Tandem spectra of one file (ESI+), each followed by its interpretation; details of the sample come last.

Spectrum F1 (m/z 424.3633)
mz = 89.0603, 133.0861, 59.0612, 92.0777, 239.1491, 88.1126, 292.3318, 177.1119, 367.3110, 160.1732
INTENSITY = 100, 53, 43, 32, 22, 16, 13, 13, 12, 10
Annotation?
Tentatively Laureth-5, CCCCCCCCCCCCOCCOCCOCCOCCOCCO or a related isomer (C22H46O6, [M+NH4]+). Class: Organooxygen compounds. Elutes at 6.1 min. CE 30.
Fragment ions: 239.1491 C10H23O6+
Chance of each structure for C22H46O6 [M+NH4]+: Laureth-5, CCCCCCCCCCCCOCCOCCOCCOCCOCCO (0.65) | CCCCCCCCCCC(C)OCCOCCOCCOCCOCCO (0.06) | other (0.29)

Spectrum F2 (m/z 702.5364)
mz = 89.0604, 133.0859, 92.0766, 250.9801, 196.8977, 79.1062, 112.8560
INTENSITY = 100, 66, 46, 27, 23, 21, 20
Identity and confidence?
C35H76NO12+; most likely C35H72O12 as [M+NH4]+. No structure assigned. Elutes at 6.1 min. CE 30.
Fragment ions: 89.0604 C4H9O2+ | 133.0859 C6H13O3+
Chance of each structure for C35H72O12 [M+NH4]+: CCCCCCCCCCCCCOCCOCCOCCOCCOCCOCCOCCOCCOCCOCCOCCO (0.20) | CCCCCCCOCCOCCOCCOCCOCCOCCOCCOCCOCCOCCOCCOCCCCCC (0.04) | other (0.76)

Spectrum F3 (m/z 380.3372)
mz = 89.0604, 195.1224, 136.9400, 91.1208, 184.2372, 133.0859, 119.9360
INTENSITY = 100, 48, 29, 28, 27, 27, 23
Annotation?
Likely 3,6,9,12-Tetraoxatetracosan-1-ol, CCCCCCCCCCCCOCCOCCOCCOCCO or a close isomer (C20H42O5, [M+NH4]+). Class: Organooxygen compounds. Elutes at 6.1 min. CE 30.
Fragment ions: 195.1224 C8H19O5+
Chance of each structure for C20H42O5 [M+NH4]+: 3,6,9,12-Tetraoxatetracosan-1-ol, CCCCCCCCCCCCOCCOCCOCCOCCO (0.77) | other (0.23)

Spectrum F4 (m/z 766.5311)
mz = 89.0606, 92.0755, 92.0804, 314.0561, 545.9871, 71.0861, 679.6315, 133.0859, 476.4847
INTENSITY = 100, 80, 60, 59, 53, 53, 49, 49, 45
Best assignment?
Tentative composition C39H76NO13+. Elutes at 6.1 min. CE 30.

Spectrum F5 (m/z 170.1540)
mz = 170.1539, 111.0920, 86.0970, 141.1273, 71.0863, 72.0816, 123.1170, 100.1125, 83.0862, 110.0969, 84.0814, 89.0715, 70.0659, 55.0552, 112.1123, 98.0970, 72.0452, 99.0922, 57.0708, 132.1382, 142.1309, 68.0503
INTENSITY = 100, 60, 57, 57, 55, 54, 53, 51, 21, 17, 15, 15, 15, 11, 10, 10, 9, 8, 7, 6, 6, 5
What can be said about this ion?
C10H20NO+; most likely C10H19NO as [M+H]+. No structure assigned. Elutes at 6.1 min. CE 30.
Fragment ions: 55.0552 C4H7+ | 57.0708 C4H9+ | 68.0503 C4H6N+ | 70.0659 C4H8N+ | 71.0863 C5H11+ | 72.0452 C3H6NO+ | 72.0816 C4H10N+ | 83.0862 C6H11+ | 84.0814 C5H10N+ | 86.0970 C5H12N+ | 98.0970 C6H12N+ | 100.1125 C6H14N+ | 110.0969 C7H12N+ | 112.1123 C7H14N+ | 123.1170 C9H15+ | 132.1382 C7H18NO+ | 141.1273 C9H17O+ | 170.1539 C10H20NO+ (precursor)

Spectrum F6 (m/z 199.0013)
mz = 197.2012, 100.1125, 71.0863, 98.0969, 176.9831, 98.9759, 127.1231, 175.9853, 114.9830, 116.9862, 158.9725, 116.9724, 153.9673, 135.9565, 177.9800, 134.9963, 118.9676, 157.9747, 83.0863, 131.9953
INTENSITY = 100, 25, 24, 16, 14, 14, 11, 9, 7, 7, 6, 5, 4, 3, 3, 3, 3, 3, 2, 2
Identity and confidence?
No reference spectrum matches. No formula scored well. The spectrum may be mixed. Elutes at 6.1 min. CE 30.

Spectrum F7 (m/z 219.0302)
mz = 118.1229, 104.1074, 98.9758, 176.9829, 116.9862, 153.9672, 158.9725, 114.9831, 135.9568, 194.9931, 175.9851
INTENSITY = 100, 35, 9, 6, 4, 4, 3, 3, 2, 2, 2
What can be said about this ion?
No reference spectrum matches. No formula scored well. The spectrum may be mixed. Elutes at 6.1 min. CE 30.

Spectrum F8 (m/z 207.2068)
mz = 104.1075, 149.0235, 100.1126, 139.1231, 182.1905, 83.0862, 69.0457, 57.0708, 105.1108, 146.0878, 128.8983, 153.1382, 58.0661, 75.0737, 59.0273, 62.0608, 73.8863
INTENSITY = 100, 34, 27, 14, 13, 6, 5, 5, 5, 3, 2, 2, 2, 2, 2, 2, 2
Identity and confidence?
Possibly a dimer of the ion at 104.1075. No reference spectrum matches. No formula scored well. By mass alone: 104.1075 C5H14NO+. Elutes at 6.1 min. CE 30.

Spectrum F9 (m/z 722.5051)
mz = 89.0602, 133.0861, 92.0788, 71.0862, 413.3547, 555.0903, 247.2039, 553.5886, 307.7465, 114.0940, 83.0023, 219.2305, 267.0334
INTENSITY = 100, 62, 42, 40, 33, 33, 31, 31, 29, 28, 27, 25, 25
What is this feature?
Tentative composition C37H72NO12+. Elutes at 6.1 min. CE 30.

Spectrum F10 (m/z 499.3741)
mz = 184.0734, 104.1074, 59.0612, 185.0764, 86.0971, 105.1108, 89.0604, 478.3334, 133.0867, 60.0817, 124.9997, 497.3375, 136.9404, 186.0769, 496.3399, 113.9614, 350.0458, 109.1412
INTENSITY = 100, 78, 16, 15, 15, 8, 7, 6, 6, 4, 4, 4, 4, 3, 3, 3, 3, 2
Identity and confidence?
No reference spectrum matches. No formula scored well. By mass alone: 133.0867 C6H13O3+, 104.1074 C5H14NO+, 89.0604 C4H9O2+, 86.0971 C5H12N+. Elutes at 6.1 min. CE 30.

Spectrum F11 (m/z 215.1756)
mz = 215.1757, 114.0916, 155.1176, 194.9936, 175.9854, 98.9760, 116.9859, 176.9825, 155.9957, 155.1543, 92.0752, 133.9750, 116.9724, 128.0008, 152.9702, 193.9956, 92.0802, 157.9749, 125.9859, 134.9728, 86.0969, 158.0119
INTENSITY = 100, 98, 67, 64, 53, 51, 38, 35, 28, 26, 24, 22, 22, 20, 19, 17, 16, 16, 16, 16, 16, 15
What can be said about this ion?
Tentative composition C11H23N2O2+. The call may need more than this one scan. Some main peaks are unassigned, so the spectrum may be mixed. Elutes at 6.1 min. CE 30.

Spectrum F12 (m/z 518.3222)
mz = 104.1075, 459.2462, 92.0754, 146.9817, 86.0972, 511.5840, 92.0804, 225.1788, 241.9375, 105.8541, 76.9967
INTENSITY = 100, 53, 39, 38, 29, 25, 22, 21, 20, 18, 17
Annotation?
A weak lead: LPC 16:0, C24H50NO7P, [M+Na]+. Elutes at 6.1 min. CE 30.
Fragment ions: 86.0972 C5H12N+ | 104.1075 C5H14NO+ | 146.9817 C2H5NaO4P+

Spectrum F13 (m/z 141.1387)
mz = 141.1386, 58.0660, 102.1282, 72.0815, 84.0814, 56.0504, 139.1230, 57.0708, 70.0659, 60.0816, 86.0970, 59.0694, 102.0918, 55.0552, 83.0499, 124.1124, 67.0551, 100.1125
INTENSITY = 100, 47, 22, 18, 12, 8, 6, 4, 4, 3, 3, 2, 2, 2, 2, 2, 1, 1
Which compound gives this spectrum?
C8H17N2+; most likely C8H16N2 as [M+H]+. No structure assigned. Elutes at 6.2 min. CE 30.
Fragment ions: 56.0504 C3H6N+ | 57.0708 C4H9+ | 58.0660 C3H8N+ | 60.0816 C3H10N+ | 70.0659 C4H8N+ | 72.0815 C4H10N+ | 84.0814 C5H10N+ | 86.0970 C5H12N+ | 102.1282 C6H16N+ | 141.1386 C8H17N2+ (precursor)

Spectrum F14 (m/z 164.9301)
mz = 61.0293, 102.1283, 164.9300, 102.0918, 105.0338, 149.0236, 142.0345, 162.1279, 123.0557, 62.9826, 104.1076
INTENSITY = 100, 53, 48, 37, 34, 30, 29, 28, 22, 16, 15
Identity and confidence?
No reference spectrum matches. No formula scored well. The spectrum may be mixed. Elutes at 6.2 min. CE 30.

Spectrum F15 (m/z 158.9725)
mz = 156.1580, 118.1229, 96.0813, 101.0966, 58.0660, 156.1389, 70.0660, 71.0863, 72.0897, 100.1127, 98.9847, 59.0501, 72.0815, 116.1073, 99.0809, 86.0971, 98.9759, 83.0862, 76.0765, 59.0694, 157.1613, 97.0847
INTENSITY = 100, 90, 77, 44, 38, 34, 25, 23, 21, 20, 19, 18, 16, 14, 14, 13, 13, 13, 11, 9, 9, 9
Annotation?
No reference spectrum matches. No formula scored well. The spectrum may be mixed. Elutes at 6.2 min. CE 30.

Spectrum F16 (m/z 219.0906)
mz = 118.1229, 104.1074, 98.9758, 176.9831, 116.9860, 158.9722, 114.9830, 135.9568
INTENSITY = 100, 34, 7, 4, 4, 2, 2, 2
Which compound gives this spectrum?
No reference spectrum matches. No formula scored well. By mass alone: 118.1229 C6H16NO+, 104.1074 C5H14NO+. The spectrum may be mixed. Elutes at 6.2 min. CE 30.

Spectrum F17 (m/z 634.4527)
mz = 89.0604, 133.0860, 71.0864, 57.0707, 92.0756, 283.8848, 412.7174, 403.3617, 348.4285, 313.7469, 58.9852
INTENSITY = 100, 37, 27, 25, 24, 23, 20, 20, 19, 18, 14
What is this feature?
[M+NH4]+ of C33H60O10; best candidate, uncertain: Nonoxynol-9, CCCCCCCCCc1ccc(OCCOCCOCCOCCOCCOCCOCCOCCOCCO)cc1. Elutes at 6.2 min. CE 30.
Fragment ions: 57.0707 C4H9+ | 71.0864 C5H11+ | 89.0604 C4H9O2+ | 133.0860 C6H13O3+
Chance of each structure for C33H60O10 [M+NH4]+: Nonoxynol-9, CCCCCCCCCc1ccc(OCCOCCOCCOCCOCCOCCOCCOCCOCCO)cc1 (0.66) | other (0.34)

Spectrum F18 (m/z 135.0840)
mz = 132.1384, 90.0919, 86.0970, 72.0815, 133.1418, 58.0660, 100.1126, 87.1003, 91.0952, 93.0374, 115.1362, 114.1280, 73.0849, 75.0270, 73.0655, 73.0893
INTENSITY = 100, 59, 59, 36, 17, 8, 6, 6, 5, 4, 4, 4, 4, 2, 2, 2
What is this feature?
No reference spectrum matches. No formula scored well. By mass alone: 72.0815 C4H10N+. Elutes at 6.2 min. CE 30.

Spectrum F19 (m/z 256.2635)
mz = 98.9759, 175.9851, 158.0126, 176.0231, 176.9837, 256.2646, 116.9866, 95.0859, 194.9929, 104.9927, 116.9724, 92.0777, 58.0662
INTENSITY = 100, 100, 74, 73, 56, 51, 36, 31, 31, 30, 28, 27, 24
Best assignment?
Composition C16H34NO+; not identified further. Another ion of the same compound would help confirm this. Some main peaks are unassigned, so the spectrum may be mixed. Elutes at 6.3 min. CE 30.

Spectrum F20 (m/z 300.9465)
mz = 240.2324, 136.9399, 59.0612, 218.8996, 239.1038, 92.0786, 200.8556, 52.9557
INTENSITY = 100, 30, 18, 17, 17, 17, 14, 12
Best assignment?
Probably not a sample metabolite as such: salt cluster ion, C4H9O8PNa2K+. A better scan would help confirm this. The spectrum may be mixed. Elutes at 6.3 min. CE 30.

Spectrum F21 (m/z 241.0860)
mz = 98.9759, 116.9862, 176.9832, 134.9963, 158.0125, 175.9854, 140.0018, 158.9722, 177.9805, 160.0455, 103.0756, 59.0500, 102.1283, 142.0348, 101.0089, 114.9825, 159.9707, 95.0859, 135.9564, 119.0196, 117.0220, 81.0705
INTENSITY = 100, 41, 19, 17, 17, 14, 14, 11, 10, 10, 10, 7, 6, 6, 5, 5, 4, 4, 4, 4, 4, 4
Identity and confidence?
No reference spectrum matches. No formula scored well. By mass alone: 103.0756 C5H11O2+, 102.1283 C6H16N+. The spectrum may be mixed. Elutes at 6.3 min. CE 30.

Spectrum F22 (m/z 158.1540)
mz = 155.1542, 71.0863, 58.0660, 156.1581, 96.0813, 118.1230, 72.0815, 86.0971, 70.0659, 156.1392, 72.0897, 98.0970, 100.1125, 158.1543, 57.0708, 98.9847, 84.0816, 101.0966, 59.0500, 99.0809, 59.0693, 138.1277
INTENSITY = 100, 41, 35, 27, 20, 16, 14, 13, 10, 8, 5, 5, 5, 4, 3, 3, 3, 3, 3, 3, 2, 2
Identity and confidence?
C9H20NO+; most likely C9H19NO as [M+H]+. No structure assigned. The spectrum may be mixed. Elutes at 6.3 min. CE 30.
Fragment ions: 58.0660 C3H8N+ | 70.0659 C4H8N+ | 71.0863 C5H11+ | 72.0815 C4H10N+ | 86.0971 C5H12N+ | 96.0813 C6H10N+ | 98.0970 C6H12N+ | 100.1125 C6H14N+ | 118.1230 C6H16NO+ | 158.1543 C9H20NO+ (precursor)

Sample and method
Organism or sample type: Homo sapiens
Mass spectrometer: Thermo Q Exactive Orbitrap
Genotype: IFITM3 overexpression
Material: cultured cells
Strain: K562
Run details: chromatography: Reversed phase; ACQUITY UPLC HSS T3 (150 x 2.1mm,1.8um); group: K562 Oe-IFITM3
Data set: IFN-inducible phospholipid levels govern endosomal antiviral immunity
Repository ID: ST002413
